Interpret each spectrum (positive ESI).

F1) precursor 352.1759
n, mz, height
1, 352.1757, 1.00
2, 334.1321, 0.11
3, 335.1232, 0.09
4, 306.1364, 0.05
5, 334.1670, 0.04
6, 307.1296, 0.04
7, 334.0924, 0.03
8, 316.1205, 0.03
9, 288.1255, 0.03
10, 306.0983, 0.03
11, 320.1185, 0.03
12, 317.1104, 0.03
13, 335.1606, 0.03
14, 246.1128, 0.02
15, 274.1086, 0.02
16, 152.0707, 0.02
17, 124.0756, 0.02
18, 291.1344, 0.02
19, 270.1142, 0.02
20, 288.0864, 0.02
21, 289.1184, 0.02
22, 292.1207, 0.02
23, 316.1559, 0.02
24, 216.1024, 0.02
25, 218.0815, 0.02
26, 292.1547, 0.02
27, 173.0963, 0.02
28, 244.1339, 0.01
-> Best ion formula, uncertain: C18H26NO6+. This spectrum alone may not be enough to confirm it. Eluted at 2.7 min.

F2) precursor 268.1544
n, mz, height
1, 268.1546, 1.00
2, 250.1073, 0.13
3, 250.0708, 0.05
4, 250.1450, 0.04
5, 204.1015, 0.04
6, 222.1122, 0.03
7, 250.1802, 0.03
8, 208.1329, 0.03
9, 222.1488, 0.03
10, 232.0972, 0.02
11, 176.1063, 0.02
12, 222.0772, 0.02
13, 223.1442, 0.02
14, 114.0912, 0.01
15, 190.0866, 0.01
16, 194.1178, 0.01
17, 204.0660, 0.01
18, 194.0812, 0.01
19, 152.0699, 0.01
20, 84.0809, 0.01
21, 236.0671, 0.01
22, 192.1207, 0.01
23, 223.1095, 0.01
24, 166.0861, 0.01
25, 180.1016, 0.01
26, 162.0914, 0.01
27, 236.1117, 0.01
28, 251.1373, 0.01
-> Ion formula C14H22NO4+; adduct and structure open. Eluted at 2.6 min.

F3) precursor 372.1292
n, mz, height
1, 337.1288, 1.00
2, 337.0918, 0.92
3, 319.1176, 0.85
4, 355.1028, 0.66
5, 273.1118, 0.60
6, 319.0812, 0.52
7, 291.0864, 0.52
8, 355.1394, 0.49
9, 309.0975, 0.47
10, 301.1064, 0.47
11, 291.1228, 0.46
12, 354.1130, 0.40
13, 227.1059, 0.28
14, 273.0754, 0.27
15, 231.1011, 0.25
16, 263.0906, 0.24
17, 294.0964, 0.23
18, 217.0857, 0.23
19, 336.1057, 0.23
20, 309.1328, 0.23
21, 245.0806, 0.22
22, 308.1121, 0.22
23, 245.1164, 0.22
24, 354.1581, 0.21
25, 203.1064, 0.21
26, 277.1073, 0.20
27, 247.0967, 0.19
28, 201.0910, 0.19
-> Ion formula C16H22NO9+; adduct and structure open. (p = 1.00). Eluted at 2.8 min.
Peak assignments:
201.0910: C13H13O2+
203.1064: C13H15O2+
217.0857: C13H13O3+
227.1059: C15H15O2+
231.1011: C14H15O3+
245.0806: C14H13O4+
245.1164: C15H17O3+
247.0967: C14H15O4+
263.0906: C14H15O5+
273.0754: C15H13O5+
277.1073: C15H17O5+
291.0864: C15H15O6+
294.0964: C14H16NO6+
308.1121: C15H18NO6+
309.0975: C15H17O7+
319.0812: C16H15O7+
337.0918: C16H17O8+
355.1028: C16H19O9+

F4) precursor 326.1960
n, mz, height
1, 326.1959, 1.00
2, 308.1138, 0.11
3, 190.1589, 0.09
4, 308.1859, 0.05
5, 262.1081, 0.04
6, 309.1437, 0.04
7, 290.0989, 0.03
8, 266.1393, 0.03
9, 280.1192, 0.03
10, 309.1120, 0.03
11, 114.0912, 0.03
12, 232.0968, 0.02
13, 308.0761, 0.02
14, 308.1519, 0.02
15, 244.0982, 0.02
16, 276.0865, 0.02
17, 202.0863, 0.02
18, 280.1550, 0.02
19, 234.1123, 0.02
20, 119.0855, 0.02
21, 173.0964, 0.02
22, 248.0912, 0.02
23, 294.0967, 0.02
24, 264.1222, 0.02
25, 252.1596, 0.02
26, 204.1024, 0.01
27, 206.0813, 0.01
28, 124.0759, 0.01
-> Reads as calcium adduct ion (CaC11H32N3O5+). (p = 0.65). Eluted at 2.6 min.

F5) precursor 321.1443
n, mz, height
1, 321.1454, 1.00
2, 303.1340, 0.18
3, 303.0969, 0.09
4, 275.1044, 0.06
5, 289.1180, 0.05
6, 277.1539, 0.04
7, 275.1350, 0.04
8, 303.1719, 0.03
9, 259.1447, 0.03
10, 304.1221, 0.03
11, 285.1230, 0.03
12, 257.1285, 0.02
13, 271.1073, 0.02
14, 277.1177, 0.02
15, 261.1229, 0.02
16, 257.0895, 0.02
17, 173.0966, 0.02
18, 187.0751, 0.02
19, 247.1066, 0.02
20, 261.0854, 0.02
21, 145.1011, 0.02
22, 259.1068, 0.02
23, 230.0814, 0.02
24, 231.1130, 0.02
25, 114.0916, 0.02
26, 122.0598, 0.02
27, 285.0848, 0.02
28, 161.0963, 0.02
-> Ion formula C16H21N2O5+; adduct and structure open. This scan alone may not settle the call. (p = 0.96). Eluted at 2.7 min.
Peak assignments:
114.0916: C6H12NO+
122.0598: C7H8NO+
145.1011: C11H13+
161.0963: C11H13O+
173.0966: C12H13O+
187.0751: C12H11O2+
230.0814: C13H12NO3+
231.1130: C13H15N2O2+
257.1285: C15H17N2O2+
259.1068: C14H15N2O3+
259.1447: C15H19N2O2+
261.1229: C14H17N2O3+
271.1073: C15H15N2O3+
277.1177: C14H17N2O4+
277.1539: C15H21N2O3+
285.1230: C16H17N2O3+
289.1180: C15H17N2O4+
303.1340: C16H19N2O4+
321.1454: C16H21N2O5+ (precursor)

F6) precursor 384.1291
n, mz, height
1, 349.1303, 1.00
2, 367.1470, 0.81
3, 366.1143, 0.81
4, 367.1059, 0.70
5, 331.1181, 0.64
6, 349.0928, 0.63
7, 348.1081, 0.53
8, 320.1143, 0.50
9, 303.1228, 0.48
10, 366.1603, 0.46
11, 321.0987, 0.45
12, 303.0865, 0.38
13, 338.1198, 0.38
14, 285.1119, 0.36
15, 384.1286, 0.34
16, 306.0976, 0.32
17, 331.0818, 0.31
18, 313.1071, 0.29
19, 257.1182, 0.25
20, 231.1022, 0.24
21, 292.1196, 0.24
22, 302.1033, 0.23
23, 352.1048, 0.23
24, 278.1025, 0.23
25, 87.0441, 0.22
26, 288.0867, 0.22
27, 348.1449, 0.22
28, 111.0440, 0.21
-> Best ion formula, uncertain: C17H22NO9+. Eluted at 2.8 min.

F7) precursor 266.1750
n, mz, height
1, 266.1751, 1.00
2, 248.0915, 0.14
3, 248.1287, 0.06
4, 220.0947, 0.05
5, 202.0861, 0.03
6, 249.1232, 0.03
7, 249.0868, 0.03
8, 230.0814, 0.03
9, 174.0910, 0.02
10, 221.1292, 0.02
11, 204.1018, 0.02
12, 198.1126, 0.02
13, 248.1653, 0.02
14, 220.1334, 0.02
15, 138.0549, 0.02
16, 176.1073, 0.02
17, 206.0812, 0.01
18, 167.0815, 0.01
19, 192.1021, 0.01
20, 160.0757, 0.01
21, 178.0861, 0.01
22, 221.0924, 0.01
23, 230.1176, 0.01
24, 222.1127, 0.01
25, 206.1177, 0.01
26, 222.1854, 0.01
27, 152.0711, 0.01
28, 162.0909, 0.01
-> Ion formula C15H24NO3+; adduct and structure open. Eluted at 2.5 min.

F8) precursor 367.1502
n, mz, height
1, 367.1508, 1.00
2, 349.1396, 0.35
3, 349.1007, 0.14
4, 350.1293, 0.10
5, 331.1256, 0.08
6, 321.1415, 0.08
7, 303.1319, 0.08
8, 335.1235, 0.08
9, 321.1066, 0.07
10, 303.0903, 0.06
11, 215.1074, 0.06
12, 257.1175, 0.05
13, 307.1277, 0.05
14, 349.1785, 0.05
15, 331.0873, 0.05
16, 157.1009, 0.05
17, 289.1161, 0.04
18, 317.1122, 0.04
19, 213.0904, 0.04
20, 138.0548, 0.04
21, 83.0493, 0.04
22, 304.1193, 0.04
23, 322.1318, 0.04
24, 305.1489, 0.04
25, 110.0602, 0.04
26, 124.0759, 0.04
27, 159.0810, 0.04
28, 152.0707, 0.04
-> Ion formula C17H23N2O7+; adduct and structure open. This scan alone may not settle the call. (p = 0.92). Eluted at 2.6 min.
Peak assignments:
83.0493: C5H7O+
110.0602: C6H8NO+
124.0759: C7H10NO+
138.0548: C7H8NO2+
152.0707: C8H10NO2+
157.1009: C12H13+
159.0810: C11H11O+
213.0904: C14H13O2+
215.1074: C14H15O2+
257.1175: C16H17O3+
289.1161: C12H19NO7+•
303.1319: C13H21NO7+•
304.1193: C16H18NO5+
305.1489: C16H21N2O4+
307.1277: C15H19N2O5+
317.1122: C16H17N2O5+
335.1235: C16H19N2O6+
349.1396: C17H21N2O6+
367.1508: C17H23N2O7+ (precursor)

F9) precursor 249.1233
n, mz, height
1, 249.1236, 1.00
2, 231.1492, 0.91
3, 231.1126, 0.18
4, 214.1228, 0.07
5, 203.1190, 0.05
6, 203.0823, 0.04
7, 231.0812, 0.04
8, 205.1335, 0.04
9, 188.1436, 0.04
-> Ion formula C13H17N2O3+; adduct and structure open. Eluted at 2.5 min.

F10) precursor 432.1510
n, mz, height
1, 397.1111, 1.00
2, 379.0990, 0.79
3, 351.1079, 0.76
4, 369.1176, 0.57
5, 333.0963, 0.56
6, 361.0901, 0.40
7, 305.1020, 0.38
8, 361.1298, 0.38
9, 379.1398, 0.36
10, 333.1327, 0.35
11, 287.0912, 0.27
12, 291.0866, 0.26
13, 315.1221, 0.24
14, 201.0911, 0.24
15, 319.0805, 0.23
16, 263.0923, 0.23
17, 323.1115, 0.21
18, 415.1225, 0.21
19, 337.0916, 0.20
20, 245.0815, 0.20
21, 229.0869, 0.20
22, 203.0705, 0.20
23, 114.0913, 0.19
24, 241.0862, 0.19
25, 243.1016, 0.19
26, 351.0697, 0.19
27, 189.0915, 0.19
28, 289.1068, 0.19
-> Ion C18H26NO11+, likely [M+NH4]+ of C18H22O11; structure open. (p = 0.89). Eluted at 2.7 min.
Peak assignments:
189.0915: C12H13O2+
201.0911: C13H13O2+
203.0705: C12H11O3+
229.0869: C14H13O3+
241.0862: C15H13O3+
243.1016: C15H15O3+
263.0923: C14H15O5+
287.0912: C16H15O5+
289.1068: C16H17O5+
291.0866: C15H15O6+
305.1020: C16H17O6+
319.0805: C16H15O7+
323.1115: C16H19O7+
333.0963: C17H17O7+
337.0916: C16H17O8+
351.0697: C16H15O9+
351.1079: C17H19O8+
369.1176: C17H21O9+
415.1225: C18H23O11+

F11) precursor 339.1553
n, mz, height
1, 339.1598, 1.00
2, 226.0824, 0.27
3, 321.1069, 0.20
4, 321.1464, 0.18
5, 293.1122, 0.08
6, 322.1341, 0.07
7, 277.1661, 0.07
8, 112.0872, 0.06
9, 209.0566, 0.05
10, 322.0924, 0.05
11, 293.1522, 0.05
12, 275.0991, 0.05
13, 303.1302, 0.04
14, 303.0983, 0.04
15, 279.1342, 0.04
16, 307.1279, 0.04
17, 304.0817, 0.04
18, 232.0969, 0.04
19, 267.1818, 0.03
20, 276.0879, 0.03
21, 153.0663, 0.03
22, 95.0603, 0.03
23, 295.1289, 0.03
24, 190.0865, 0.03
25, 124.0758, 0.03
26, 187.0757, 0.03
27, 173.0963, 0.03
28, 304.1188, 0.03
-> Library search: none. No formula scored well. Neutral losses: CH4O to 307.1279, H2O + NH3 to 304.1188, C2H4O2 to 279.1342. Fragments with one fitting formula: 153.0663 C7H9N2O2+, 124.0758 C7H10NO+, 95.0603 C5H7N2+. Eluted at 2.5 min.

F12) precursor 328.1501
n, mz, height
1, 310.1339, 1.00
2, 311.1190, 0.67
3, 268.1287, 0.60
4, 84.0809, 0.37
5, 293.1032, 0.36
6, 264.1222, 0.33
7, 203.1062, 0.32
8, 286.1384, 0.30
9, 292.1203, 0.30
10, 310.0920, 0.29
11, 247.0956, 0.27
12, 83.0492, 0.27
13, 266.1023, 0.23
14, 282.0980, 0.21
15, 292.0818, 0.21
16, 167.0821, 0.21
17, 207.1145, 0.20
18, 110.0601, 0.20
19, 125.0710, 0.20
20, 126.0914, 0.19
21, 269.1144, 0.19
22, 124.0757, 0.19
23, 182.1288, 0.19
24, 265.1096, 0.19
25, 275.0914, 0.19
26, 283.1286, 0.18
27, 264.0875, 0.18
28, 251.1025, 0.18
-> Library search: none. No formula scored well. Neutral losses: C2H2O to 286.1384, CH3NO to 283.1286, C2H4O2 to 268.1287, C8H13NO5 to 125.0710. Fragments with one fitting formula: 126.0914 C7H12NO+, 125.0710 C6H9N2O+, 124.0757 C7H10NO+, 110.0601 C6H8NO+, 84.0809 C5H10N+, 83.0492 C5H7O+. Eluted at 2.6 min.

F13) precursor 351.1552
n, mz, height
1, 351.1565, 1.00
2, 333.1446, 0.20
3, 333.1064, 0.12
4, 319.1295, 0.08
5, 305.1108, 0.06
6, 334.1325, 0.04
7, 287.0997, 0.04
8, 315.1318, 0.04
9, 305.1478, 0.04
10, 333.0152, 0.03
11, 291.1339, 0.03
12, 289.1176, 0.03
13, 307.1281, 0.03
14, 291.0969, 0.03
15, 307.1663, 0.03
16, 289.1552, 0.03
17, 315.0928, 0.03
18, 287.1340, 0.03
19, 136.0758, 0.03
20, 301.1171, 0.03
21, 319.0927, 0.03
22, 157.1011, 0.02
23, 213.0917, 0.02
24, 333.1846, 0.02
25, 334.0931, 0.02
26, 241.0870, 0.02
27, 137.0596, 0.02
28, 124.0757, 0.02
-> Best ion formula, uncertain: C17H23N2O6+. (p = 0.75). Eluted at 2.6 min.
Peak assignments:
124.0757: C7H10NO+
136.0758: C8H10NO+
137.0596: C8H9O2+
157.1011: C12H13+
213.0917: C14H13O2+
241.0870: C15H13O3+
289.1176: C15H17N2O4+
289.1552: C16H21N2O3+
291.0969: C14H15N2O5+
291.1339: C15H19N2O4+
301.1171: C16H17N2O4+
307.1281: C15H19N2O5+
307.1663: C16H23N2O4+
319.1295: C16H19N2O5+
333.1446: C17H21N2O5+
351.1565: C17H23N2O6+ (precursor)

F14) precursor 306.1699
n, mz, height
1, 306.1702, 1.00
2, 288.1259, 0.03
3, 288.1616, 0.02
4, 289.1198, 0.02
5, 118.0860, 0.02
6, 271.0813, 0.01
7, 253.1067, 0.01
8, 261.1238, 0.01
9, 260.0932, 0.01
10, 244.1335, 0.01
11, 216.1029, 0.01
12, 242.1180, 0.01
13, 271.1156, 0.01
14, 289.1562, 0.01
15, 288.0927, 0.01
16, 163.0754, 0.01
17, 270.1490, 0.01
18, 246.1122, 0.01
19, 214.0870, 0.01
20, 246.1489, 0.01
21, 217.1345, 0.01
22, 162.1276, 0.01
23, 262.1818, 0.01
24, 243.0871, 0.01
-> Ion formula C17H24NO4+; adduct and structure open. This scan alone may not settle the call. Eluted at 2.4 min.

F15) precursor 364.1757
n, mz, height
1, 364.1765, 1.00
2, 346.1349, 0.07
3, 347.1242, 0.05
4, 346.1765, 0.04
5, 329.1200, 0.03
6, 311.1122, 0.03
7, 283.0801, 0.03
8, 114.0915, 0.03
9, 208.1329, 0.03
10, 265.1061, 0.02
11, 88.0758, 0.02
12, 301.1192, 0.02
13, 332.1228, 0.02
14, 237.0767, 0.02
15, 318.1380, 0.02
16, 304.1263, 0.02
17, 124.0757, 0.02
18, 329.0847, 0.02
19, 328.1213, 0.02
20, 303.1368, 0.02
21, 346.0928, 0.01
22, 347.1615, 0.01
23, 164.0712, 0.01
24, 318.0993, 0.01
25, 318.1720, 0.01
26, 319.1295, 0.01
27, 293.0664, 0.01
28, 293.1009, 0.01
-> Best ion formula, uncertain: C19H26NO6+. This ion alone may not settle the call. Eluted at 2.7 min.

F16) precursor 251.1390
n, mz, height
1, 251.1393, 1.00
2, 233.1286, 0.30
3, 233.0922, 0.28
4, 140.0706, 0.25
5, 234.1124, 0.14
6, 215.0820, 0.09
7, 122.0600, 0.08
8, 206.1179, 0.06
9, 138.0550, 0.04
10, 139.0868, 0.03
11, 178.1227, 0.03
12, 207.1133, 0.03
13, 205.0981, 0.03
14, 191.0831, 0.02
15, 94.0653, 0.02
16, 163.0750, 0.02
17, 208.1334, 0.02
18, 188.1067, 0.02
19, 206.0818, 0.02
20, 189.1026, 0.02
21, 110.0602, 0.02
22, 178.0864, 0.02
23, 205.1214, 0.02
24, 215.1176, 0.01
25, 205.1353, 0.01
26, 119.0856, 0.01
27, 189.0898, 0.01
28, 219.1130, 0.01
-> Ion C13H19N2O3+, likely [M+H]+ of C13H18N2O3; structure open. (p = 0.89). Eluted at 2.8 min.
Structure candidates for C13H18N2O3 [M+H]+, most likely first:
0.14 Cladosin C (major tautomer), CC(C)=C1NC(=O)C(C(=N)C=CCC(C)O)=C1O
0.86 something else
Peak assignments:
94.0653: C6H8N+
110.0602: C6H8NO+
119.0856: C9H11+
122.0600: C7H8NO+
138.0550: C7H8NO2+
139.0868: C7H11N2O+
140.0706: C7H10NO2+
163.0750: C10H11O2+
178.0864: C10H12NO2+
178.1227: C11H16NO+
188.1067: C12H14NO+
189.1026: C11H13N2O+
205.0981: C11H13N2O2+
206.0818: C11H12NO3+
206.1179: C12H16NO2+
207.1133: C11H15N2O2+
208.1334: C12H18NO2+
215.1176: C13H15N2O+
219.1130: C12H15N2O2+
233.1286: C13H17N2O2+
234.1124: C13H16NO3+
251.1393: C13H19N2O3+ (precursor)

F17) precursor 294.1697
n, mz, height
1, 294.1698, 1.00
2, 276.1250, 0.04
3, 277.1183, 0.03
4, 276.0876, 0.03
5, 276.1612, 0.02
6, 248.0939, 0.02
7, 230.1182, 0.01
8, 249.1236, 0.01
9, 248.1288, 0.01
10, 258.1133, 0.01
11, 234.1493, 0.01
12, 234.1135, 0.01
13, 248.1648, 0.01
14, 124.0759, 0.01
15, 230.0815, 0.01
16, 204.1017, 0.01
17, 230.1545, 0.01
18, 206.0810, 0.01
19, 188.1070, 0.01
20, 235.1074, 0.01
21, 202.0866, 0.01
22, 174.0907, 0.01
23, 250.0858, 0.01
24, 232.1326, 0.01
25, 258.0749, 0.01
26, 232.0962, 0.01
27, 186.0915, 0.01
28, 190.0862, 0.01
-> Best ion formula, uncertain: C16H24NO4+. Eluted at 2.3 min.

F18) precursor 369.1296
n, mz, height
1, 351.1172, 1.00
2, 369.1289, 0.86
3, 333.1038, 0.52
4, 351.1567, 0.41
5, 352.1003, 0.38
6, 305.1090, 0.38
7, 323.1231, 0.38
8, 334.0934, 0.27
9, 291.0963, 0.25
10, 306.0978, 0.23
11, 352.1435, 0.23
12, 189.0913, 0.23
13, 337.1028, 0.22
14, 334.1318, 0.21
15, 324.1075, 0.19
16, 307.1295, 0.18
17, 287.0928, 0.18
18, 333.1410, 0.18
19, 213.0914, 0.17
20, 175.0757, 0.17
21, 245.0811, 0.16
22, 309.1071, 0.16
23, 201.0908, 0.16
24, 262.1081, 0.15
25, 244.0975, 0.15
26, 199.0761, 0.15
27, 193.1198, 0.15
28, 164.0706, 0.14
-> Ion formula C16H21N2O8+; adduct and structure open. This scan alone may not settle the call. (p = 0.91). Eluted at 2.3 min.
Peak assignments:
164.0706: C9H10NO2+
175.0757: C11H11O2+
189.0913: C12H13O2+
199.0761: C13H11O2+
201.0908: C13H13O2+
213.0914: C14H13O2+
244.0975: C14H14NO3+
245.0811: C14H13O4+
262.1081: C14H16NO4+
291.0963: C14H15N2O5+
306.0978: C15H16NO6+
307.1295: C15H19N2O5+
309.1071: C14H17N2O6+
323.1231: C15H19N2O6+
324.1075: C15H18NO7+
334.0934: C16H16NO7+
337.1028: C15H17N2O7+
351.1172: C16H19N2O7+
369.1289: C16H21N2O8+ (precursor)

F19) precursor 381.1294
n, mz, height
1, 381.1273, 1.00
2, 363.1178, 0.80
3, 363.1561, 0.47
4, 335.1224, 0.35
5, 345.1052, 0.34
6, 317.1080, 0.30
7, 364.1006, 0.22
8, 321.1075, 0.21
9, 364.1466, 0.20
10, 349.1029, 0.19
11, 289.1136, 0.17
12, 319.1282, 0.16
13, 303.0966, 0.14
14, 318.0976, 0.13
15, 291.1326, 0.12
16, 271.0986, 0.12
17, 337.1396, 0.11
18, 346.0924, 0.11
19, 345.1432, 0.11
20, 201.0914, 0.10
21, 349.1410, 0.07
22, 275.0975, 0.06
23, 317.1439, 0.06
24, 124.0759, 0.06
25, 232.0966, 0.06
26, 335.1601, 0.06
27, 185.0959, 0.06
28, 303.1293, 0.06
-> Best ion formula, uncertain: C17H21N2O8+. This scan alone may not settle the call. (p = 0.90). Eluted at 2.4 min.
Peak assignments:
124.0759: C7H10NO+
185.0959: C13H13O+
201.0914: C13H13O2+
232.0966: C13H14NO3+
303.0966: C15H15N2O5+
318.0976: C16H16NO6+
319.1282: C16H19N2O5+
321.1075: C15H17N2O6+
335.1224: C16H19N2O6+
337.1396: C16H21N2O6+
346.0924: C17H16NO7+
349.1029: C16H17N2O7+
363.1178: C17H19N2O7+
381.1273: C17H21N2O8+ (precursor)

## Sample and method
Source given for the study: environmental samples
Instrument: Q Exactive
Extract: solid phase extraction (PPL), methanol
Material: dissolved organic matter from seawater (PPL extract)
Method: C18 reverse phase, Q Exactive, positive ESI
Dataset: Lab ETNP 2017 and 2018
Tags: DOM, marine metabolomes
Accession: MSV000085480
